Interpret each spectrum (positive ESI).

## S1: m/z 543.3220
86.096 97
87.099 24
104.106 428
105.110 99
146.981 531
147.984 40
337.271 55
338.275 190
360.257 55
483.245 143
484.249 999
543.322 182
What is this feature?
Likely the lipid LPC 18:2 (C26H50NO7P, [M+Na]+). What was isolated is the M+1 isotope of that ion. RT = 2.9 min Collision energy 27.

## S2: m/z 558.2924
86.096 274 C5H12N+
104.106 999 C5H14NO+
162.955 448 C2H5KO4P+
337.271 56 C21H37O3+
499.177 20
499.219 694 C23H41KO7P+
558.293 190 C26H50KNO7P+ precursor
Identity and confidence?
Likely the lipid LPC 18:2 (C26H50NO7P, [M+K]+). RT = 2.9 min Collision energy 27.

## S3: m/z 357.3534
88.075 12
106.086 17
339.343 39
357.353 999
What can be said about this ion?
Tentative composition C22H46NO2+. What was isolated is the M+1 isotope of that ion. RT = 2.9 min Collision energy 27.

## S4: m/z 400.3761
85.028 141 C4H5O2+
88.075 27 C4H10NO+
102.091 6
281.152 6
299.162 78
338.340 238 C22H44NO+
341.173 120
341.266 23
382.365 23 C24H48NO2+
383.182 7
400.376 999 C24H50NO3+ precursor
What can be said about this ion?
Tentatively CCCCCCCCC=CCCCCCCCCN(CCO)CCOCCO or a related isomer (C24H49NO3, [M+H]+). RT = 3.0 min Collision energy 27.
Ranked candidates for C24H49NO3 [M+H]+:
CCCCCCCCC=CCCCCCCCCN(CCO)CCOCCO (0.65)
none of these (0.35)

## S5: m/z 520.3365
86.096 28
104.106 203 C5H14NO+
184.072 999 C5H15NO4P+
502.326 50 C26H49NO6P+
520.337 65 C26H51NO7P+ precursor
What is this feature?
Tentatively the lipid LPC 18:2 (C26H50NO7P, [M+H]+). RT = 3.0 min Collision energy 27.

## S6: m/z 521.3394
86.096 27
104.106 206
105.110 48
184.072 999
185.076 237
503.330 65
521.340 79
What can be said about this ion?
Tentatively the lipid LPC 18:2 (C26H50NO7P, [M+H]+). What was isolated is the M+1 isotope of that ion. RT = 3.0 min Collision energy 27.

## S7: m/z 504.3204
319.107 76 C17H20O4P+
375.169 999 C21H28O4P+
431.232 560 C25H36O4P+
487.294 178 C29H44O4P+
What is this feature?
Likely formula C29H43O4P ([M+NH4]+, ion C29H47NO4P+). RT = 3.0 min Collision energy 27.
Ranked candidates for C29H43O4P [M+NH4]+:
CC(C)(C)c1cc2c(c(C(C)(C)C)c1)OP(=O)(O)Oc1c(cc(C(C)(C)C)cc1C(C)(C)C)C2 (0.56)
none of these (0.44)

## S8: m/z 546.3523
86.096 34
104.106 195 C5H14NO+
120.965 24
133.085 29
184.072 999 C5H15NO4P+
207.997 99
339.287 41 C21H39O3+
459.247 37
528.342 52 C28H51NO6P+
546.352 51 C28H53NO7P+ precursor
What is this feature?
Likely the lipid LPC 20:3 (C28H52NO7P, [M+H]+). RT = 3.0 min Collision energy 27.

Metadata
Sample origin: Helicoverpa armigera
Mass spectrometer: Thermo Fusion Tribrid Orbitrap
Run details: time: mid response (12-24 h); treatment: artificial diet with rCanPI-7 protease inhibitor; medium: artificial diet; material: whole larvae; method: positive mode; chromatography: Reversed phase; ACQUITY UPLC HSS T3 (100 x 2.1mm,1.8um)
Data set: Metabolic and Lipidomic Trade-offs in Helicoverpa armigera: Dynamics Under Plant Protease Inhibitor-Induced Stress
